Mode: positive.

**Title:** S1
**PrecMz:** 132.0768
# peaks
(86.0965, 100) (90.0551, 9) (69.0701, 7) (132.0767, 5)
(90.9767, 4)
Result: Composition C4H10N3O2+; not identified further. Some main peaks are unassigned, so the spectrum may be mixed. The spectrum may be mixed. Eluted at 11.9 min. Energy setting: 53.

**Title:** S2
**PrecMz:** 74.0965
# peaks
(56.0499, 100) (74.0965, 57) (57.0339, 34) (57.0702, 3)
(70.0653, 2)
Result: Tentative composition C4H12N+. The spectrum may be mixed. Eluted at 11.9 min. Energy setting: 53.

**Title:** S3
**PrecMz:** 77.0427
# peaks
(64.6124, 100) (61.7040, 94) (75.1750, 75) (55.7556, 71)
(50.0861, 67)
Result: Tentative composition C2H6NO2+. The selected precursor is its M+1 isotope peak. Eluted at 11.9 min. Energy setting: 53.

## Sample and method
Organism or sample type: Mus musculus
MS platform: Thermo Q Exactive Orbitrap
Time: 4 h after injection
Material: duodenum intestinal content
Treatment: vehicle (saline)
Sample: chromatography: HILIC; Merck SeQuant ZIC-HILIC (150 x 2.1 mm, 5 µm); sample source: Intestinal content; treatment group: Vehicle
Title: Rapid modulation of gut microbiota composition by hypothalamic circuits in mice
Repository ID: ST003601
